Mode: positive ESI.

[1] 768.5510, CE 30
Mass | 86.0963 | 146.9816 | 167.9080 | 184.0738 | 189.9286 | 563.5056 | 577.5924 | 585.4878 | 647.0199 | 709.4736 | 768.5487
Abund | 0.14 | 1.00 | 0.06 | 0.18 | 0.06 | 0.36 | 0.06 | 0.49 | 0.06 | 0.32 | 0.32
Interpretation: Ion C41H80NNaO8P+, likely [M+Na]+ of C41H80NO8P; structure open. RT = 12.3 min.
Assigned peaks: 768.5487 C41H80NNaO8P+ precursor; 585.4878 C38H65O4+; 563.5056 C39H65NO+•; 146.9816 C2H5NaO4P+; 86.0963 C5H12N+

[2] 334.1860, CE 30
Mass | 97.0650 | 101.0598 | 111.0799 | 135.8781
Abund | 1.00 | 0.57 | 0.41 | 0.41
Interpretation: Best ion formula, uncertain: C15H28NO7+. This scan alone may not settle the call. RT = 12.3 min.
Assigned peaks: 111.0799 C7H11O+; 101.0598 C5H9O2+; 97.0650 C6H9O+

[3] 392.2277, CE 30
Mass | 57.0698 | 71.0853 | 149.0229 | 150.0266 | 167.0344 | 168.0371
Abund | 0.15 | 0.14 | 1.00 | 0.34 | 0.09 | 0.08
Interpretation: Best ion formula, uncertain: C18H34NO8+. This spectrum alone may not be enough to confirm it. The spectrum may be mixed. RT = 12.3 min.
Assigned peaks: 167.0344 C8H7O4+; 149.0229 C8H5O3+; 71.0853 C5H11+; 57.0698 C4H9+

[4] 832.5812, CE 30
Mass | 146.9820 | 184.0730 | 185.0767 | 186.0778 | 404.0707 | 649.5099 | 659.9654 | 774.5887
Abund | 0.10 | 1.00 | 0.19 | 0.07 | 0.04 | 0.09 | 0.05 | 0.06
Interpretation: Composition C46H84NNaO8P+; not identified further. This scan alone may not settle the call. The spectrum may be mixed. RT = 12.3 min.
Assigned peaks: 146.9820 C2H5NaO4P+

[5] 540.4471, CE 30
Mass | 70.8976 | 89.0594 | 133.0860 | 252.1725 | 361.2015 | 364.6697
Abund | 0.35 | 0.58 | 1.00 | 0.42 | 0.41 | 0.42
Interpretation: Best ion formula, uncertain: C28H62NO8+. This scan alone may not settle the call. RT = 12.3 min

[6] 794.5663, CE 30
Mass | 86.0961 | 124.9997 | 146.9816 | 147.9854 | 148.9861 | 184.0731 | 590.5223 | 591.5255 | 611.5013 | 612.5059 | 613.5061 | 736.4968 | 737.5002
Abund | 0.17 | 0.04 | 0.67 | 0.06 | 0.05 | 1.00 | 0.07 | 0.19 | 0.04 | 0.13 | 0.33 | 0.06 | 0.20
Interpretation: Best ion formula, uncertain: C43H82NNaO8P+. Likely class: Glycerophospholipids. RT = 12.3 min.
Assigned peaks: 612.5059 C38H69NaO4+•; 146.9816 C2H5NaO4P+; 86.0961 C5H12N+

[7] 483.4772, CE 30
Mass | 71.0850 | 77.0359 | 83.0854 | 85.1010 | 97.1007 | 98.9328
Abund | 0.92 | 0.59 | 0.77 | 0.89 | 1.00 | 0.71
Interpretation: Best ion formula, uncertain: C31H63O3+. Likely class: Fatty Acyls. This scan alone may not settle the call. RT = 12.3 min.
Chance of each structure for C31H62O3 [M+H]+: Methyl 30-hydroxytriacontanoate, COC(=O)CCCCCCCCCCCCCCCCCCCCCCCCCCCCCO, p=23%; omega-hydroxyhentriacontanoic acid, O=C(O)CCCCCCCCCCCCCCCCCCCCCCCCCCCCCCO, p=8%; methyl (5S)-5-hydroxytriacontanoate, CCCCCCCCCCCCCCCCCCCCCCCCCC(O)CCCC(=O)OC, p=3%; other, p=66%
Assigned peaks: 97.1007 C7H13+; 85.1010 C6H13+; 83.0854 C6H11+; 71.0850 C5H11+

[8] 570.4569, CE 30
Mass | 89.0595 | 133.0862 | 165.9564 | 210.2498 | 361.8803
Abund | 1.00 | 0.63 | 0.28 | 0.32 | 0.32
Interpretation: Best ion formula, uncertain: C29H64NO9+. RT = 12.4 min.
Assigned peaks: 133.0862 C6H13O3+; 89.0595 C4H9O2+

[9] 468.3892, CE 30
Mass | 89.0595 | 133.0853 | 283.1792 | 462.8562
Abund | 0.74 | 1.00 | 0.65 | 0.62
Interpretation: Ion C24H54NO7+, likely [M+NH4]+ of C24H50O7; structure open. RT = 12.4 min.
Chance of each structure for C24H50O7 [M+NH4]+: Hexaethylene glycol monododecyl ether, CCCCCCCCCCCCOCCOCCOCCOCCOCCOCCO, p=29%; other, p=71%

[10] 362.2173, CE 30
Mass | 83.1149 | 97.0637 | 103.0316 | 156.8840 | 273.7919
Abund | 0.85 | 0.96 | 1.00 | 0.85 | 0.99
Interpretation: Best ion formula, uncertain: C17H32NO7+. This scan alone may not settle the call. Much of the strong signal is not assigned to this ion. RT = 12.4 min

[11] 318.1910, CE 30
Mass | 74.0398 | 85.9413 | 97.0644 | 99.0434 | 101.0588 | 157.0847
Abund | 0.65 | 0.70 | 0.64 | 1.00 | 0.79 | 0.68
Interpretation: Best ion formula, uncertain: C15H28NO6+. This scan alone may not settle the call. RT = 12.4 min.
Assigned peaks: 157.0847 C8H13O3+; 101.0588 C5H9O2+; 99.0434 C5H7O2+; 97.0644 C6H9O+

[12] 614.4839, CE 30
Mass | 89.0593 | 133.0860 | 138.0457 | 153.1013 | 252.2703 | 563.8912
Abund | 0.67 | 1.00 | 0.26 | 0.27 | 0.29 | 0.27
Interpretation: Best ion formula, uncertain: C31H68NO10+. RT = 12.4 min.
Chance of each structure for C31H64O10 [M+NH4]+: CCCCCCCCCCCCCOCCOCCOCCOCCOCCOCCOCCOCCOCCO, p=16%; other, p=84%
Assigned peaks: 138.0457 C11H6+•; 133.0860 C6H13O3+; 89.0593 C4H9O2+

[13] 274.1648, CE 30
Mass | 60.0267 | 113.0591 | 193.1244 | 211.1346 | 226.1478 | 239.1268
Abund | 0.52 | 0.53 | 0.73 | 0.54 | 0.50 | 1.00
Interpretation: Best ion formula, uncertain: C13H24NO5+. This scan alone may not settle the call. The spectrum may be mixed. RT = 12.4 min

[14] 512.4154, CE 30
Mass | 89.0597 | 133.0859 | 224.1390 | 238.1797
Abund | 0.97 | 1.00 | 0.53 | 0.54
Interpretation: Best ion formula, uncertain: C26H58NO8+. Likely class: Organooxygen compounds. RT = 12.4 min.
Assigned peaks: 238.1797 C14H24NO2+; 133.0859 C6H13O3+; 89.0597 C4H9O2+

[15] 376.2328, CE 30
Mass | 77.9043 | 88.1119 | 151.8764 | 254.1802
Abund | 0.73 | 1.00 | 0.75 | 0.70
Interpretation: Best ion formula, uncertain: C18H34NO7+. This scan alone may not settle the call. Much of the strong signal is not assigned to this ion. RT = 12.4 min

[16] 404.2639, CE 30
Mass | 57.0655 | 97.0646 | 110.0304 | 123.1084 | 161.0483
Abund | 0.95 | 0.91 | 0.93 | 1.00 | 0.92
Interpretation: Best ion formula, uncertain: C20H38NO7+. Another ion of the same compound would help confirm this. Much of the strong signal is not assigned to this ion. The spectrum may be mixed. RT = 12.4 min

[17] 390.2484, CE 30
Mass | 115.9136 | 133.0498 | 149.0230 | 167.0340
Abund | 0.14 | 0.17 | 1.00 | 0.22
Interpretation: Best ion formula, uncertain: C19H36NO7+. Another ion of the same compound would help confirm this. The spectrum may be mixed. RT = 12.4 min.
Assigned peaks: 167.0340 C8H7O4+; 149.0230 C8H5O3+; 133.0498 C5H9O4+

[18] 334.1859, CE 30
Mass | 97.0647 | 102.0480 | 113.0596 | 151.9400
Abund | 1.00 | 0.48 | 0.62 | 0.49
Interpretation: Best ion formula, uncertain: C15H28NO7+. This scan alone may not settle the call. RT = 12.4 min.
Assigned peaks: 113.0596 C6H9O2+; 97.0647 C6H9O+

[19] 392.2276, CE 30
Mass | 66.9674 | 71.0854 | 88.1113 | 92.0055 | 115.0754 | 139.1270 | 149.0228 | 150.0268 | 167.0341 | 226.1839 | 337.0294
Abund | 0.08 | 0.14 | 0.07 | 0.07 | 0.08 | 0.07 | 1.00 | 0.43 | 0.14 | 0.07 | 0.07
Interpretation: Tentatively CCC=CCC1C(CC(=O)O)CCC1OC1OC(CO)C(O)C(O)C1O or a related isomer (C18H30O8, [M+NH4]+). This spectrum alone may not be enough to confirm it. The spectrum may be mixed. RT = 12.4 min.
Chance of each structure for C18H30O8 [M+NH4]+: CCC=CCC1C(CC(=O)O)CCC1OC1OC(CO)C(O)C(O)C1O, p=27%; CCC=CCC1CCC(OC2OC(CO)C(O)C(O)C2O)C1CC(=O)O, p=4%; other, p=69%
Assigned peaks: 167.0341 C8H7O4+; 149.0228 C8H5O3+; 115.0754 C6H11O2+; 71.0854 C5H11+

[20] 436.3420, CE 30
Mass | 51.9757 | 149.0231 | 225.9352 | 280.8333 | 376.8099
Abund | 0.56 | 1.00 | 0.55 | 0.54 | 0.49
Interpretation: Best ion formula, uncertain: C26H46NO4+. Much of the strong signal is not assigned to this ion. RT = 12.4 min

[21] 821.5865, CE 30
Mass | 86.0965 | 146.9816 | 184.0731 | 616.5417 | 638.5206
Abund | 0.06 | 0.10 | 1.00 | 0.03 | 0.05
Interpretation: Best ion formula, uncertain: C47H83NO8P+. RT = 12.4 min

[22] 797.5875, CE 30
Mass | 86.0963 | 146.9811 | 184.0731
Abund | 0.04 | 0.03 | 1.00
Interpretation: Best ion formula, uncertain: C45H83NO8P+. The spectrum may be mixed. RT = 12.4 min

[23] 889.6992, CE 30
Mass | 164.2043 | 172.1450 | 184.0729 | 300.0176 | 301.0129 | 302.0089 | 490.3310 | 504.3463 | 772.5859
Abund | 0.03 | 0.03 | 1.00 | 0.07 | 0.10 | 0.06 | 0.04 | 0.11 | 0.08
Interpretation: A weak lead: PS O-43:2, C49H94NO9P, [M+NH4]+. This scan alone may not settle the call. RT = 12.4 min.
Assigned peaks: 184.0729 C5H15NO4P+

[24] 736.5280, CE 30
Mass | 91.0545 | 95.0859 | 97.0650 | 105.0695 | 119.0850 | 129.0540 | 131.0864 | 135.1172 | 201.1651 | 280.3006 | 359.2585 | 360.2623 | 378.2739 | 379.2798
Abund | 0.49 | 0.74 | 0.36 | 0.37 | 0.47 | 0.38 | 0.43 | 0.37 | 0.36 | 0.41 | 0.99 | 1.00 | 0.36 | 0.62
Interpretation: Best ion formula, uncertain: C42H75NO7P+. This scan alone may not settle the call. RT = 12.4 min.
Assigned peaks: 135.1172 C10H15+; 129.0540 C6H9O3+; 119.0850 C9H11+; 105.0695 C8H9+; 97.0650 C6H9O+; 95.0859 C7H11+; 91.0545 C7H7+

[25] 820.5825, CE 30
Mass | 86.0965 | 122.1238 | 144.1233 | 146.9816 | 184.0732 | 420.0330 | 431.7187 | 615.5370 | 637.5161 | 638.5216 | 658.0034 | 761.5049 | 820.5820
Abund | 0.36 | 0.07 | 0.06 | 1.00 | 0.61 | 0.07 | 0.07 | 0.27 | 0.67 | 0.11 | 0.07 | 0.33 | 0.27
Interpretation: Composition C47H83NO8P+; not identified further. Likely class: Glycerophospholipids. This scan alone may not settle the call. RT = 12.4 min.
Assigned peaks: 820.5820 C47H83NO8P+ precursor; 615.5370 C43H69NO+•; 184.0732 C5H15NO4P+; 86.0965 C5H12N+

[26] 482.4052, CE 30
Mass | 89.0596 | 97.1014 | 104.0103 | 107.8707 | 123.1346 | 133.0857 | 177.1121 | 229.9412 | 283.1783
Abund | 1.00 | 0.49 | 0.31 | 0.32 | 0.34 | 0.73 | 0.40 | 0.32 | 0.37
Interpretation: Tentatively CCCCCCCCCCCCCOCCOCCOCCOCCOCCOCCO or a related isomer (C25H52O7, [M+NH4]+). Likely class: Organooxygen compounds. RT = 12.4 min.
Chance of each structure for C25H52O7 [M+NH4]+: CCCCCCCCCCCCCOCCOCCOCCOCCOCCOCCO, p=42%; other, p=58%
Assigned peaks: 97.1014 C7H13+

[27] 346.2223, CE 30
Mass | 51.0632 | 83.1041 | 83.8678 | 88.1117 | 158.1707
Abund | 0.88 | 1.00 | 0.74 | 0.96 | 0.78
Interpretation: Best ion formula, uncertain: C17H32NO6+. This scan alone may not settle the call. Much of the strong signal is not assigned to this ion. RT = 12.4 min

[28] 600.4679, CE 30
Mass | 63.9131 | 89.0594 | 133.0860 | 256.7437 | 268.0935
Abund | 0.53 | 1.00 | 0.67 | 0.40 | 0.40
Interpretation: Tentatively Polidocanol, CCCCCCCCCCCCOCCOCCOCCOCCOCCOCCOCCOCCOCCO or a related isomer (C30H62O10, [M+NH4]+). RT = 12.4 min.
Chance of each structure for C30H62O10 [M+NH4]+: Polidocanol, CCCCCCCCCCCCOCCOCCOCCOCCOCCOCCOCCOCCOCCO, p=32%; CCCCCCOCCOCCOCCOCCOCCOCCOCCOCCOCCOCCCCCC, p=9%; CCCCCCCOCCOCCOCCOCCOCCOCCOCCOCCOCCOCCCCC, p=7%; other, p=52%
Assigned peaks: 133.0860 C6H13O3+; 89.0594 C4H9O2+

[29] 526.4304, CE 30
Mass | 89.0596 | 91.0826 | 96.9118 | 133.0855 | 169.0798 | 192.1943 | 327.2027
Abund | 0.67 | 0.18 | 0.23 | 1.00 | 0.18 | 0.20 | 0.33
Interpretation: Ion C27H60NO8+, likely [M+NH4]+ of C27H56O8; structure open. This scan alone may not settle the call. RT = 12.5 min.
Chance of each structure for C27H56O8 [M+NH4]+: CCCCCCCCCCCCCOCCOCCOCCOCCOCCOCCOCCO, p=21%; CCCCCCCCCCCC(C)OCCOCCOCCOCCOCCOCCOCCO (in silico), p=5%; other, p=74%

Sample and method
Organism or sample type: Caenorhabditis elegans
Mass spectrometer: Thermo Orbitrap ID-X Tribrid
Study design: Lipidomics of C. elegans comparing wild type, osm-8 null mutants and osm-8; ptr-23 double mutants grown under isotonic conditions. The study asks how skin-expressed osm-8 and ptr-23 alter lysosomal lipids such as BMP.
Method: positive mode lipidomics, C18
Genotype: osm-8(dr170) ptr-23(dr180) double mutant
Time: day 1 adult
Material: whole worms (day 1 adults)
Medium: NGM plates with OP50, 51 mM NaCl
Title: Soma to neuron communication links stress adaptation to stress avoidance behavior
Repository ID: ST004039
